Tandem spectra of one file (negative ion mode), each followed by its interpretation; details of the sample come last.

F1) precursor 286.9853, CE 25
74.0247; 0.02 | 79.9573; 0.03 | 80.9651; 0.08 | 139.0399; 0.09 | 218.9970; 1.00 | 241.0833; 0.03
Tentative formulas, best first: C10H7O8S- (score 0.14, explains 68%).

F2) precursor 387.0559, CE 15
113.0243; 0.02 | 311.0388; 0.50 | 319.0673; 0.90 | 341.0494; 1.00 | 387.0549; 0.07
Tentative formulas, best first: C15H15O12- (score 0.57, explains 94%). Under C15H15O12-: peaks explained: 341.0494 C14H13O10-, 311.0388 C13H11O9-. Mass differences fit CH2O2 to 341.0494.

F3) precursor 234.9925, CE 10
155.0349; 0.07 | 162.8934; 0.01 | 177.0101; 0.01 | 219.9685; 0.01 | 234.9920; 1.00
C7H7O7S-; most likely C7H8O7S as [M-H]-. No structure assigned.
Annotated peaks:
155.0349 C7H7O4- (loss of SO3)
219.9685 C6H4O7S-•
234.9920 C7H7O7S- (precursor)

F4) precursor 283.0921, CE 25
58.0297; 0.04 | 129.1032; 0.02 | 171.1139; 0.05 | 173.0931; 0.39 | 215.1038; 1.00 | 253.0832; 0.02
Tentative formulas, best first: C12H15N2O6- (score 0.30, explains 96%).

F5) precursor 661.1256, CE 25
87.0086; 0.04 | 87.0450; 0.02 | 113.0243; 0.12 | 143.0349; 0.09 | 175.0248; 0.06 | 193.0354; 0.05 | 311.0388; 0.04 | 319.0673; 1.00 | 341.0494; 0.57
Tentative formulas, best first: C26H29O20- (score 0.64, explains 100%). The first would be C26H30O20 as [M-H]-. Under C26H29O20-: peaks explained: 341.0494 C14H13O10-, 319.0673 C12H15O10-, 193.0354 C6H9O7-, 175.0248 C6H7O6-, 143.0349 C6H7O4-, 113.0243 C5H5O3-.

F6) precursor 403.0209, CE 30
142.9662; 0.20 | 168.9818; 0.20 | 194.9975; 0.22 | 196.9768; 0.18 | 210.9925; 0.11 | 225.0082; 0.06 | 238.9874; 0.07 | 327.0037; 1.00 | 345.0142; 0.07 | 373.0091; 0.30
Tentative formulas, best first: C11H17O12P2- (score 0.53, explains 100%). Under C11H17O12P2-: main product ions: 373.0091 C10H15O11P2-, 345.0142 C9H15O10P2-, 327.0037 C9H13O9P2-, 238.9874 C6H9O6P2-, 225.0082 C6H11O5P2-, 210.9925 C5H9O5P2-, 196.9768 C4H7O5P2-, 194.9975 C5H9O4P2-, 168.9818 C3H7O4P2-, 142.9662 CH5O4P2-. Mass differences fit CH2O to 373.0091.

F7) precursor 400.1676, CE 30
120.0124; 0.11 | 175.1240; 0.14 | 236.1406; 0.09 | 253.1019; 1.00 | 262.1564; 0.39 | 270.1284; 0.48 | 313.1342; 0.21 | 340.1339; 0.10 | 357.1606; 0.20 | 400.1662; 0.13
Ion formula probably C24H22N3O3-.
Annotated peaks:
175.1240 C11H15N2-
253.1019 C20H13- (loss of C4H9N3O3)
270.1284 C20H16N- (loss of C4H6N2O3)
313.1342 C21H17N2O- (loss of C3H5NO2)
340.1339 C23H18NO2- (loss of CH4N2O)
357.1606 C23H21N2O2- (loss of HNCO)
400.1662 C24H22N3O3- (precursor)

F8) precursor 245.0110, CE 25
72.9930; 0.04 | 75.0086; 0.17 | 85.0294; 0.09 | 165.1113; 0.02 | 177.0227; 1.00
By mass alone: 85.0294 C4H5O2-, 75.0086 C2H3O3-.

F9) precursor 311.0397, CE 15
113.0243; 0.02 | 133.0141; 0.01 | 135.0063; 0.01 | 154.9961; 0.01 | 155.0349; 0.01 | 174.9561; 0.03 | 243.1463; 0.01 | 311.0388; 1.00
Mass differences fit C6H8O6 to 135.0063. By mass alone: 113.0243 C5H5O3-. Possible markers: 113.0243 (hexuronic acid or hexose fragment).

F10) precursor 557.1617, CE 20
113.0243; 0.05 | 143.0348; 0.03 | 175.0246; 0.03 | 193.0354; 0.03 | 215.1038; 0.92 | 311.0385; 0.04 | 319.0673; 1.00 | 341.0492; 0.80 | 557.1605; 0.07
Tentative formulas, best first: C23H29N2O14- (score 0.17, explains 100%).

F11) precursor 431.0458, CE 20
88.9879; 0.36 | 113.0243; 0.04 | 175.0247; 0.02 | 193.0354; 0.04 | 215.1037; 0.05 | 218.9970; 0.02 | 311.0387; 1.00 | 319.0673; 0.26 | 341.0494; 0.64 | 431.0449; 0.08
Tentative formulas, best first: C10H16N4O13P- (score 0.09, explains 98%).

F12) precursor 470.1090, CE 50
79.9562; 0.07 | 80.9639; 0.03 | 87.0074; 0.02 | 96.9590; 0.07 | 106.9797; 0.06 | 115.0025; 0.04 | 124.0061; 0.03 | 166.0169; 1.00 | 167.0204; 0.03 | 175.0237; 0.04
Tentative formulas, best first: C15H24N3O12S- (score 0.11, explains 86%).

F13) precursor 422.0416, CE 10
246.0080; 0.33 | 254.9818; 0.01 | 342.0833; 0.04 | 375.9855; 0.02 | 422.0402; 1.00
Mass differences fit SO3 to 342.0833, C6H8O6 to 246.0080.

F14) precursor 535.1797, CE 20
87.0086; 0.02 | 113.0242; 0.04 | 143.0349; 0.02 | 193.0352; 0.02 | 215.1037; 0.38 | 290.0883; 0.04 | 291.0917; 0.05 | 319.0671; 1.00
Tentative formulas, best first: C21H31N2O14- (score 0.27, explains 100%).

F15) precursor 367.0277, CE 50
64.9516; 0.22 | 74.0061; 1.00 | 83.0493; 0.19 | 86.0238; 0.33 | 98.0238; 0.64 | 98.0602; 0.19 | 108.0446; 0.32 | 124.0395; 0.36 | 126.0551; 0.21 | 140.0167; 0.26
Tentative formulas, best first: C11H15N2O8S2- (score 0.14, explains 100%). By mass alone: 86.0238 C3H4NO2-.

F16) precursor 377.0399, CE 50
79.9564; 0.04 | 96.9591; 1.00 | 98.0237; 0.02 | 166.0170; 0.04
Tentative formulas, best first: C15H13N4O4S2- (score 0.28, explains 100%).

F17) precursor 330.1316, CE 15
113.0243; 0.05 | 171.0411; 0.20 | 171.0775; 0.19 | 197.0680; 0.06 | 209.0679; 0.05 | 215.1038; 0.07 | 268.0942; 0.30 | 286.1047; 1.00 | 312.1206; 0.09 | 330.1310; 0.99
[M-H]- of C13H21N3O7; a weak lead is Asp-Thr-Pro, CC(O)C(NC(=O)C(N)CC(=O)O)C(=O)N1CCCC1C(=O)O or something close to it.
Annotated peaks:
113.0243 C5H5O3-
171.0411 C6H7N2O4- (loss of C7H13NO3)
171.0775 C7H11N2O3- (loss of C6H9NO4)
197.0680 C6H13O7- (loss of C7H7N3)
209.0679 C7H13O7- (loss of C6H7N3)
215.1038 C9H15N2O4- (loss of C4H5NO3)
268.0942 C11H14N3O5- (loss of C2H6O2)
286.1047 C11H16N3O6- (loss of C2H4O)
312.1206 C13H18N3O6- (loss of H2O)
330.1310 C13H20N3O7- (precursor)
Candidates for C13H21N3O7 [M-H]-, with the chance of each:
Asp-Thr-Pro, CC(O)C(NC(=O)C(N)CC(=O)O)C(=O)N1CCCC1C(=O)O (0.30)
other (0.70)

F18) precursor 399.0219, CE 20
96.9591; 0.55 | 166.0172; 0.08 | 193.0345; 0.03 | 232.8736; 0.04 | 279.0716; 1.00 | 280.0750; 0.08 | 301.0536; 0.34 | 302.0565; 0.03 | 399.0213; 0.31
Tentative formulas, best first: C19H12ClN2O4S- (score 0.12, explains 81%).

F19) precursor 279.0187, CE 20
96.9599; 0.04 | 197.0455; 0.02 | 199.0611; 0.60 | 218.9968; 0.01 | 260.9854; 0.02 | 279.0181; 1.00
C9H11O8S-; most likely C9H12O8S as [M-H]-. No structure assigned. This scan alone may not settle the call.
Annotated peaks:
96.9599 HO4S- (loss of C9H10O4)
199.0611 C9H11O5- (loss of SO3)
279.0181 C9H11O8S- (precursor)

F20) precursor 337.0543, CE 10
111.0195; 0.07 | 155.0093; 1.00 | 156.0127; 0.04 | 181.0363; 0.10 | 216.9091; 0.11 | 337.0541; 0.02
Tentative formulas, best first: C11H17N2O6S2- (score 0.15, explains 77%). By mass alone: 111.0195 C4H3N2O2-.

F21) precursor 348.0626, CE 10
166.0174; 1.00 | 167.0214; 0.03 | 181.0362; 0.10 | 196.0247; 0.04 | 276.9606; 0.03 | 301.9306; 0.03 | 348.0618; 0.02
Not annotated.

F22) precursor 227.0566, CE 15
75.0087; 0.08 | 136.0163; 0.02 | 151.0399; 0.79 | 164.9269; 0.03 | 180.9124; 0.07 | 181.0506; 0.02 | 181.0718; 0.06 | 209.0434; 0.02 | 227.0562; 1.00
C10H11O6-; most likely C10H12O6 as [M-H]-. No structure assigned.
Annotated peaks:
75.0087 C2H3O3- (loss of C8H8O3)
151.0399 C8H7O3- (loss of C2H4O3)
227.0562 C10H11O6- (precursor)

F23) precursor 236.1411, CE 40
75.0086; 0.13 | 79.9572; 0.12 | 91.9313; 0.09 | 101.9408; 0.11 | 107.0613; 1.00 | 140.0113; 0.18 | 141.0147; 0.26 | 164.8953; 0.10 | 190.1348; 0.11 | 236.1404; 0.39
Ion formula probably C12H18N3O2-.
Annotated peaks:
107.0613 C6H7N2- (loss of C6H11NO2)
190.1348 C11H16N3- (loss of CH2O2)
236.1404 C12H18N3O2- (precursor)

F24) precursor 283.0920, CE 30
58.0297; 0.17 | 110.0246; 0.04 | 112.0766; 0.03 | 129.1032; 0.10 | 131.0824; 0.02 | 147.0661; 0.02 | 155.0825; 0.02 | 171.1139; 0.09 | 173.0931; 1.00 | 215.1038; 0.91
Tentative formulas, best first: C12H15N2O6- (score 0.30, explains 97%). By mass alone: 58.0297 C2H4NO-.

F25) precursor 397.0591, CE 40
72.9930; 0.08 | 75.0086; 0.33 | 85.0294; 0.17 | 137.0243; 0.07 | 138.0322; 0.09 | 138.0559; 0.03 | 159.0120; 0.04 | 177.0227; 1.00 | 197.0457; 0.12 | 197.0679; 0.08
Tentative formulas, best first: C9H21N2O11S2- (score 0.08, explains 97%). By mass alone: 85.0294 C4H5O2-, 75.0086 C2H3O3-, 72.9930 C2HO3-.

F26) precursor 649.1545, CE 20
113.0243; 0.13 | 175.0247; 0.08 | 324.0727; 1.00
The ion at 324.0727 would be the monomer if this is a proton-bound dimer. Tentative formulas, best first: C28H29N2O16- (score 0.23, explains 100%). By mass alone: 113.0243 C5H5O3-.

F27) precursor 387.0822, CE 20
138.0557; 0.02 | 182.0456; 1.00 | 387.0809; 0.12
Tentative formulas, best first: C14H19N4O5S2- (score 0.15, explains 100%).

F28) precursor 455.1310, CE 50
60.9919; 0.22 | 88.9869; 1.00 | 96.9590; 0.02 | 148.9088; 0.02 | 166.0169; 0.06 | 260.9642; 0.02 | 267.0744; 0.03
Tentative formulas, best first: C19H23N2O11- (score 0.32, explains 83%).

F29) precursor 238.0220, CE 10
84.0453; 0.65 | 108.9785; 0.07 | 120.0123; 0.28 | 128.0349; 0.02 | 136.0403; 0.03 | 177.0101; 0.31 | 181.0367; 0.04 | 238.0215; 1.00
Tentative formulas, best first: C7H12NO4S2- (score 0.73, explains 84%). The first would be C7H13NO4S2 as [M-H]-. Under C7H12NO4S2-: main product ions: 136.0403 C7H6NO2-, 120.0123 C3H6NO2S-, 108.9785 C2H5OS2-, 84.0453 C4H6NO-. Mass differences fit C5H7NO3 to 108.9785.

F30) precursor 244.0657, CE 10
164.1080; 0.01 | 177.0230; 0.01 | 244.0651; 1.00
Ion formula probably C10H14NO4S-. This ion alone may not settle the call.
Annotated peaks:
164.1080 C10H14NO- (loss of SO3)
177.0230 C6H9O4S- (loss of C4H5N)
244.0651 C10H14NO4S- (precursor)

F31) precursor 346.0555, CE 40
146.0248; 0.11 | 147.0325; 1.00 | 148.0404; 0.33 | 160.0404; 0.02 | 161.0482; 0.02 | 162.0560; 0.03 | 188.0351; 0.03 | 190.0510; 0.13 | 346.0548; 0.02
Tentative formulas, best first: C20H12NO3S- (score 0.29, explains 100%).

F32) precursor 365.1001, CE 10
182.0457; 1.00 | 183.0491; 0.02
Ion formula probably C16H17N2O8-.
Annotated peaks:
182.0457 C8H8NO4- (loss of C8H9NO4)

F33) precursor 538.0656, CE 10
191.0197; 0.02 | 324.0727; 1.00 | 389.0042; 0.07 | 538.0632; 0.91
Tentative formulas, best first: C25H16NO13- (score 0.40, explains 100%).

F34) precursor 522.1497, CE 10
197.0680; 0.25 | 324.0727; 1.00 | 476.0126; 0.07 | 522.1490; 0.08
Tentative formulas, best first: C20H28NO15- (score 0.34, explains 81%).

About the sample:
Source given for the study: Homo sapiens
Study: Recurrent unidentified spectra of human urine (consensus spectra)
